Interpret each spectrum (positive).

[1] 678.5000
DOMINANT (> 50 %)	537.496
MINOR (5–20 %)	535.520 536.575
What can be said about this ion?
Reads as inorganic or metal-containing ion. A better scan would help confirm this. Confidence 0.78. Elutes at 18.1 min.

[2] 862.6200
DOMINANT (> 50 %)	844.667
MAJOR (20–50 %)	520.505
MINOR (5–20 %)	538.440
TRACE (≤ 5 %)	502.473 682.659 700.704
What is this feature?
Tentative composition C46H88NO13+. A better scan would help confirm this. Much of the strong signal is not assigned to this ion. Elutes at 18.3 min.

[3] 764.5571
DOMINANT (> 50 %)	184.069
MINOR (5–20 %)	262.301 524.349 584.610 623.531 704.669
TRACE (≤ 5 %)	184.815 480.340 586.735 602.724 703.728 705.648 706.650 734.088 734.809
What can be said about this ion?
Tentative composition C44H79NO7P+. Elutes at 18.5 min.

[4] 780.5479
DOMINANT (> 50 %)	146.982 [C2H5NaO4P+] 575.503 597.485
MAJOR (20–50 %)	184.073 721.478 [C39H71NaO8P+ (loss of C3H9N)]
MINOR (5–20 %)	465.238 [C23H39NaO6P+] 780.552 [precursor]
TRACE (≤ 5 %)	95.085 109.101 123.117 239.237 263.237 441.237 478.329 502.328
What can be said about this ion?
Ion C42H80NNaO8P+, likely [M+Na]+ of C42H80NO8P; structure open. Likely class: Glycerophospholipids. Confidence 0.83. Elutes at 19.2 min.

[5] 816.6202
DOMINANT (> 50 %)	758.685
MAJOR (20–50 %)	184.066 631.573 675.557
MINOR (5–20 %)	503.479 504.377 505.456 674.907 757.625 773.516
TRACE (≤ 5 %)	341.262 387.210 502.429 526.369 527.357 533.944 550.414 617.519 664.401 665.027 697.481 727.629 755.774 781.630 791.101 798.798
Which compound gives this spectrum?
Tentative composition C44H87N3O8P+. This ion alone may not settle the call. Elutes at 19.3 min.

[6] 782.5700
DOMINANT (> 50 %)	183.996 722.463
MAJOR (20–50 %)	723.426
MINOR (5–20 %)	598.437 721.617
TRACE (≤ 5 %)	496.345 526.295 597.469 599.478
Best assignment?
Tentative composition C44H81NO8P+. A better scan would help confirm this. Elutes at 19.3 min.

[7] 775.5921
DOMINANT (> 50 %)	146.982 570.547 592.530 [C37H70NO4+]
MINOR (5–20 %)	184.073 [C5H15NO4P+] 474.297 [C24H45NO6P+] 716.523 [C39H75NO8P+ (loss of C3H9N)]
TRACE (≤ 5 %)	95.085 109.101 225.221 272.297 427.222 464.314 511.389 569.542 591.523 775.596 [precursor]
Which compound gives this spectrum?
Tentative composition C42H84N2O8P+. A better scan would help confirm this. Confidence 0.71. Elutes at 19.5 min.

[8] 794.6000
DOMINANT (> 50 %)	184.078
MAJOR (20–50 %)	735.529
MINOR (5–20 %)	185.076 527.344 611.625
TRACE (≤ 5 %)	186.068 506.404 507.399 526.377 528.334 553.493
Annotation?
Tentative composition C46H85NO7P+. A better scan would help confirm this. Much of the strong signal is not assigned to this ion. Elutes at 19.9 min.

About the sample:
Species: Homo sapiens
Mass spectrometer: LTQ Velos ETD
This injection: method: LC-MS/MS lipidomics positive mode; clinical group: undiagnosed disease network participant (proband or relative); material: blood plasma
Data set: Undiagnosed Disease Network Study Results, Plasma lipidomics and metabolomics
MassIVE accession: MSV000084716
